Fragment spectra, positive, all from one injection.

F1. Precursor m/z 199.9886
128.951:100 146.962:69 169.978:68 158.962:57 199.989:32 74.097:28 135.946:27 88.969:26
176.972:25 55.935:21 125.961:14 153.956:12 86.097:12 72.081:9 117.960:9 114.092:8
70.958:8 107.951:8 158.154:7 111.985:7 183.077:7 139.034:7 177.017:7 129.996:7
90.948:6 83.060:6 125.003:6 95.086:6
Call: Reads as iron adduct ion (FeC5H8N2O3+). Eluted at 5.0 min.

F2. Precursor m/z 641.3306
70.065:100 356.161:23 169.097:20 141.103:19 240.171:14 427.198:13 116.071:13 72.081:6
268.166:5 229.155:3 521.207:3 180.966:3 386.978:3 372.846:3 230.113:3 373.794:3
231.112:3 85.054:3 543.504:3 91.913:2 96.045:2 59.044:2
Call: Ion formula probably C32H45N6O8+. Eluted at 5.0 min.
Assigned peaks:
  70.065 C4H8N+
  72.081 C4H10N+
  116.071 C5H10NO2+
  141.103 C7H13N2O+
  169.097 C8H13N2O2+
  240.171 C12H22N3O2+
  268.166 C13H22N3O3+
  356.161 C19H22N3O4+
  427.198 C22H27N4O5+

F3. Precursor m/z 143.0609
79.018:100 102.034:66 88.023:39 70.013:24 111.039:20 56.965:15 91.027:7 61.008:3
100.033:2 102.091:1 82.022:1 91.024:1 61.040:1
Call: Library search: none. No confident formula. Low-mass fragments fit 102.034 C7H4N+. Eluted at 5.1 min.

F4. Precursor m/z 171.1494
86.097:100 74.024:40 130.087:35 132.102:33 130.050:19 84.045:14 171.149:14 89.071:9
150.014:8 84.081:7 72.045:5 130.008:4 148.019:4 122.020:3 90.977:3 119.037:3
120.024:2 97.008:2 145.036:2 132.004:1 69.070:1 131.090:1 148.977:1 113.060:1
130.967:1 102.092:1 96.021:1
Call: Ion formula probably C9H19N2O+. Possibly formed in the source. Eluted at 5.1 min.

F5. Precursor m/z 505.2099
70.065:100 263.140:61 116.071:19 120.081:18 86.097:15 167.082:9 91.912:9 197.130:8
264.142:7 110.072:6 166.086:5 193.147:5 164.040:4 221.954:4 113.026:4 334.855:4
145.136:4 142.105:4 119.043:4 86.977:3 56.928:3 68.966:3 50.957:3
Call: Ion C24H33N4O6S+, likely [M+H]+ of C24H32N4O6S; structure open. Likely class: Carboxylic acids and derivatives. Eluted at 5.1 min.
Assigned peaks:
  70.065 C4H8N+
  86.097 C5H12N+
  110.072 C5H8N3+
  116.071 C5H10NO2+
  120.081 C8H10N+
  166.086 C9H12NO2+
  167.082 C8H11N2O2+
  197.130 C10H17N2O2+
  263.140 C14H19N2O3+

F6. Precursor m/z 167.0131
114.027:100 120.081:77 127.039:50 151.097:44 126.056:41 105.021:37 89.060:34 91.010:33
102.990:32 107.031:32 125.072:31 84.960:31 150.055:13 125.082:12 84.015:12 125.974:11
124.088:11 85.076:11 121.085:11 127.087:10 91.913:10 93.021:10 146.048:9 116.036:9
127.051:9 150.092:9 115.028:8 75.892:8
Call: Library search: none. No confident formula. Eluted at 5.1 min.

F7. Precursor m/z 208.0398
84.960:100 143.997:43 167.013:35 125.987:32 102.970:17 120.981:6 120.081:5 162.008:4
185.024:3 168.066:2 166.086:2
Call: Reads as calcium adduct ion (CaC7H10N3O2+). Eluted at 5.1 min.

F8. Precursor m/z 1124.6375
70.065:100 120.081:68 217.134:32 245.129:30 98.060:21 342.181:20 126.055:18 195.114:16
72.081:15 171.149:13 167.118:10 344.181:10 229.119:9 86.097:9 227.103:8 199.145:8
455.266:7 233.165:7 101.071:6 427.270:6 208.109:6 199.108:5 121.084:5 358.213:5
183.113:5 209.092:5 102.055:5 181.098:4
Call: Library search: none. No confident formula. Low-mass fragments fit 126.055 C6H8NO2+, 120.081 C8H10N+, 101.071 C4H9N2O+, 98.060 C5H8NO+, 86.097 C5H12N+, 72.081 C4H10N+, 70.065 C4H8N+. Eluted at 5.2 min.

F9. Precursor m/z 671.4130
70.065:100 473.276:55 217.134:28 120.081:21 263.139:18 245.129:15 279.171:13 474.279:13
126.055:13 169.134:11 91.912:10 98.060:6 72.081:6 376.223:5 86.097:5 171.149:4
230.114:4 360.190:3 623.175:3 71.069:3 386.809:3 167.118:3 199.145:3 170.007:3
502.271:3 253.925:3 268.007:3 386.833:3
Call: Tentatively CC(C)CC(NC(=O)C(Cc1ccccc1)NC(=O)C1CCCN1C(=O)C1CCCN1C(=O)C(NC(=O)C(N)C(C)C)C(C)C)C(=O)O or a related isomer (C35H54N6O7, [M+H]+). Likely class: Polypeptides. Eluted at 5.2 min.
Assigned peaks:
  70.065 C4H8N+
  72.081 C4H10N+
  86.097 C5H12N+
  98.060 C5H8NO+
  120.081 C8H10N+
  126.055 C6H8NO2+
  169.134 C9H17N2O+
  217.134 C13H17N2O+
  245.129 C14H17N2O2+
  263.139 C14H19N2O3+
  279.171 C15H23N2O3+
  376.223 C20H30N3O4+
  473.276 C25H37N4O5+
Candidates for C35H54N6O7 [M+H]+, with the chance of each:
  CC(C)CC(NC(=O)C(Cc1ccccc1)NC(=O)C1CCCN1C(=O)C1CCCN1C(=O)C(NC(=O)C(N)C(C)C)C(C)C)C(=O)O, p=0.58
  CCC(C)C(NC(=O)C(Cc1ccccc1)NC(=O)C1CCCN1C(=O)C1CCCN1C(=O)C(NC(=O)C(N)C(C)C)C(C)C)C(=O)O (in silico), p=0.04
  other, p=0.38

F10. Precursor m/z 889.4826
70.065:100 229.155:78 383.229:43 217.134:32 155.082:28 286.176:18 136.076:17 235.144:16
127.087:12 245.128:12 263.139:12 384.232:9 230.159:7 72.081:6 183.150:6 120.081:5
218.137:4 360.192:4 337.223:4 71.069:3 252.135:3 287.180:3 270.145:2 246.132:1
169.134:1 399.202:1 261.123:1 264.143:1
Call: Tentatively CCC(C)C(NC(=O)C1CCCN1C(=O)CNC(=O)C1CCCN1C(=O)C(Cc1ccccc1)NC(=O)C1CCCN1C(=O)C(Cc1ccc(O)cc1)NC(=O)C(N)C(C)C)C(=O)O or a related isomer (C46H64N8O10, [M+H]+). Likely class: Carboxylic acids and derivatives. Eluted at 5.2 min.
Assigned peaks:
  70.065 C4H8N+
  72.081 C4H10N+
  120.081 C8H10N+
  127.087 C6H11N2O+
  136.076 C8H10NO+
  155.082 C7H11N2O2+
  183.150 C10H19N2O+
  217.134 C13H17N2O+
  229.155 C11H21N2O3+
  235.144 C13H19N2O2+
  245.128 C14H17N2O2+
  263.139 C14H19N2O3+
  286.176 C13H24N3O4+
Candidates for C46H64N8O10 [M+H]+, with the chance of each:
  CCC(C)C(NC(=O)C1CCCN1C(=O)CNC(=O)C1CCCN1C(=O)C(Cc1ccccc1)NC(=O)C1CCCN1C(=O)C(Cc1ccc(O)cc1)NC(=O)C(N)C(C)C)C(=O)O, p=0.23
  CCC(C)C(NC(=O)C1CCCN1C(=O)CNC(=O)C1CCCN1C(=O)C(Cc1ccccc1)NC(=O)C1CCCN1C(=O)C(NC(=O)C(N)Cc1ccc(O)cc1)C(C)C)C(=O)O (in silico), p=0.03
  other, p=0.74

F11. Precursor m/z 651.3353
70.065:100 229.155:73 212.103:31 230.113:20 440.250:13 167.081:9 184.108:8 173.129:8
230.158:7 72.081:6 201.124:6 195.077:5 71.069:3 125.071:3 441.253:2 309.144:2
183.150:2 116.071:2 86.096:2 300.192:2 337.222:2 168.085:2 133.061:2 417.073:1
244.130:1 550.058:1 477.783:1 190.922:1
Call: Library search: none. No confident formula. Low-mass fragments fit 173.129 C8H17N2O2+, 72.081 C4H10N+, 70.065 C4H8N+. Eluted at 5.2 min.

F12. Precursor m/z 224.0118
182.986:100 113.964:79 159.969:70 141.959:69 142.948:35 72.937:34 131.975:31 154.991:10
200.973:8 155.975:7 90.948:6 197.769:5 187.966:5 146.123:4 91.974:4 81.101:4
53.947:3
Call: Reads as inorganic or metal-containing ion. Eluted at 5.3 min.

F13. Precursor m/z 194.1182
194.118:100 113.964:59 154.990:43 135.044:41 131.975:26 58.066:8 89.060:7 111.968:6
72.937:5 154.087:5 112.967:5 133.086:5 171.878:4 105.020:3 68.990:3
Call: Ion C11H16NO2+, likely [M+H]+ of C11H15NO2; structure open. Eluted at 5.3 min.

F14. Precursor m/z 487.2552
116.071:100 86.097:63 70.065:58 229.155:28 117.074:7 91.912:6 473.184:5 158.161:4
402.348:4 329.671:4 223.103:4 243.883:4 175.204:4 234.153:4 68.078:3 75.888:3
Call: Ion formula probably C25H35N4O6+. Eluted at 5.3 min.
Assigned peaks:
  70.065 C4H8N+
  86.097 C5H12N+
  116.071 C5H10NO2+
  229.155 C11H21N2O3+
Candidates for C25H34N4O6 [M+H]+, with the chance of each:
  CC(C)CC(NC(=O)C(Cc1ccccc1)NC(=O)C1CCC(=O)N1)C(=O)N1CCCC1C(=O)O (in silico), p=0.14
  other, p=0.86

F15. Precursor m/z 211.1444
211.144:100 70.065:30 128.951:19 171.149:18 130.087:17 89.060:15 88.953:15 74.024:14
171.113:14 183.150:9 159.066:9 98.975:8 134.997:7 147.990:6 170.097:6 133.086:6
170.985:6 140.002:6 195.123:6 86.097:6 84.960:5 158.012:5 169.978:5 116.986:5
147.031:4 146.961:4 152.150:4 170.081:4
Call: Composition C11H19N2O2+; not identified further. Eluted at 5.4 min.

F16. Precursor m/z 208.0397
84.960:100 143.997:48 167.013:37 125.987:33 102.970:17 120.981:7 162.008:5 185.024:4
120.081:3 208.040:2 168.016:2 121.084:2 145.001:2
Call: Reads as calcium adduct ion (CaC7H10N3O2+). Eluted at 5.5 min.

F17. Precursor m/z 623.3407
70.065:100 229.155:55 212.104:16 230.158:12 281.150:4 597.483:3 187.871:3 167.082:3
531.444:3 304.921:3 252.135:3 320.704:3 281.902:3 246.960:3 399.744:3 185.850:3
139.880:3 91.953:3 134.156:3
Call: Ion C29H47N6O9+, likely [M+H]+ of C29H46N6O9; structure open. Eluted at 5.5 min.
Assigned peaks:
  70.065 C4H8N+
  212.104 C9H14N3O3+
  229.155 C11H21N2O3+
  281.150 C14H21N2O4+

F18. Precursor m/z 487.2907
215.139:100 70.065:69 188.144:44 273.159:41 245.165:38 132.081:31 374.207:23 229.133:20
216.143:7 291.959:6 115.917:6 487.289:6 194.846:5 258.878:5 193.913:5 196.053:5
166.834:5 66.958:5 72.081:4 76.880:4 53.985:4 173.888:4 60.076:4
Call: Ion C26H39N4O5+, likely [M+H]+ of C26H38N4O5; structure open. This scan alone may not settle the call. Eluted at 5.5 min.
Assigned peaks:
  70.065 C4H8N+
  72.081 C4H10N+
  132.081 C9H10N+
  188.144 C13H18N+
  215.139 C10H19N2O3+
  229.133 C14H17N2O+
  245.165 C15H21N2O+
  273.159 C16H21N2O2+
  374.207 C20H28N3O4+
  487.289 C26H39N4O5+ precursor

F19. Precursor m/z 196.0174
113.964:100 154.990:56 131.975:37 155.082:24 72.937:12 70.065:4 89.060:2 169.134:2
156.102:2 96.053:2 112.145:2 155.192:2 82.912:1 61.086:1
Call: Reads as inorganic or metal-containing ion. Eluted at 5.5 min.

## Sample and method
Organism or sample type: Staphylococcus aureus
Instrument: Q Exactive
Preparation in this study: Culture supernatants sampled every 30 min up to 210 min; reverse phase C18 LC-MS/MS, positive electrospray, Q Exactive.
Run details: method: C18 reverse phase, positive mode, Q Exactive; material: culture supernatant; medium: RPMI + 10% LB; time: 210 min
Title: U01 ReDU-MS2 Staphylococcus Aureus USA300 Orbitrap Tandem MS
